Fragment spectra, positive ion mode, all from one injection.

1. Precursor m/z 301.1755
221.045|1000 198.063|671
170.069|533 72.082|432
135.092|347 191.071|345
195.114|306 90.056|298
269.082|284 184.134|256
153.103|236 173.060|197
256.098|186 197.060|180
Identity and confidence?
Ion formula probably C14H25N2O5+. The call may need more than this one scan. It comes off at 11.2 min.
Peak formulas, by exact mass: m/z 72.082 C4H10N+; m/z 90.056 C3H8NO2+; m/z 135.092 C8H11N2+; m/z 153.103 C8H13N2O+; m/z 170.069 C7H10N2O3+•; m/z 173.060 C11H9O2+; m/z 184.134 C10H18NO2+; m/z 191.071 C11H11O3+; m/z 195.114 C10H15N2O2+; m/z 198.063 C8H10N2O4+•

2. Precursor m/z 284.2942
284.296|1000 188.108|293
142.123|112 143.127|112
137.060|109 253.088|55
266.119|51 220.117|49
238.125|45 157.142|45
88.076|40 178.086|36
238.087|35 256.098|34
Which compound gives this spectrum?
Fragments with one fitting formula: 142.123 C8H16NO+, 88.076 C4H10NO+. It comes off at 11.2 min.

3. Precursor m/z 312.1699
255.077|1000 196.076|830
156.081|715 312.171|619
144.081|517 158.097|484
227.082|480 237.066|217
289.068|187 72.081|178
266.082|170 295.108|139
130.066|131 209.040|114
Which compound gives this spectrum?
Fragments with one fitting formula: 158.097 C11H12N+, 156.081 C11H10N+, 144.081 C10H10N+, 130.066 C9H8N+, 72.081 C4H10N+. It comes off at 11.2 min.

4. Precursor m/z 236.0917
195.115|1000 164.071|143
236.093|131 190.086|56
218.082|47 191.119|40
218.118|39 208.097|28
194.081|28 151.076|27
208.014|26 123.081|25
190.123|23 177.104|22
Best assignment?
Ion formula probably C12H14NO4+. This ion alone may not settle the call. Some main peaks are unassigned, so the spectrum may be mixed. It comes off at 11.2 min.

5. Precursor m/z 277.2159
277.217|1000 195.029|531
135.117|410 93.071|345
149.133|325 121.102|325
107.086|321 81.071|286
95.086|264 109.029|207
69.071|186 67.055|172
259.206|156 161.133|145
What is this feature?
Mass differences fit H2O to 259.206. Fragments with one fitting formula: 161.133 C12H17+, 149.133 C11H17+, 135.117 C10H15+, 121.102 C9H13+, 109.029 C6H5O2+, 107.086 C8H11+, 95.086 C7H11+, 93.071 C7H9+, 81.071 C6H9+, 69.071 C5H9+, 67.055 C5H7+. It comes off at 11.2 min.

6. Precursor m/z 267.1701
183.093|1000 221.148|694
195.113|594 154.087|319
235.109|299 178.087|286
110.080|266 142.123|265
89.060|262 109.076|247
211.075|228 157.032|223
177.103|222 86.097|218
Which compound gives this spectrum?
Fragments with one fitting formula: 154.087 C8H12NO2+, 109.076 C6H9N2+, 89.060 C4H9O2+, 86.097 C5H12N+. It comes off at 11.2 min.

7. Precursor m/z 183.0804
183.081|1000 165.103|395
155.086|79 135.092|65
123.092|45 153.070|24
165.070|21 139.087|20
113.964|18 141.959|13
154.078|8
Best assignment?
Ion formula C13H11O+; adduct and structure open. May be an in-source fragment. It comes off at 11.2 min.

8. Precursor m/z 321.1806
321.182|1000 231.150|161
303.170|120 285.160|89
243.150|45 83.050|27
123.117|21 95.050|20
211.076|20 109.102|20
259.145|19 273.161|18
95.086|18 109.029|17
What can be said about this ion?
Ion formula probably C17H25N2O4+. The call may need more than this one scan. It comes off at 11.2 min.
Peak formulas, by exact mass: m/z 83.050 C5H7O+; m/z 95.050 C6H7O+; m/z 95.086 C7H11+; m/z 109.029 C6H5O2+; m/z 109.102 C8H13+; m/z 123.117 C9H15+; m/z 211.076 C14H11O2+; m/z 231.150 C14H19N2O+; m/z 243.150 C15H19N2O+; m/z 259.145 C15H19N2O2+; m/z 273.161 C16H21N2O2+; m/z 285.160 C17H21N2O2+; m/z 321.182 C17H25N2O4+ (precursor)

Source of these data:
Source given for the study: cereal vinegar sediment (food)
Acquired on: Q Exactive HF-X
This injection: extract: 80% methanol; method: positive mode, HSS T3, Q Exactive HF-X; material: cereal vinegar sediment
Data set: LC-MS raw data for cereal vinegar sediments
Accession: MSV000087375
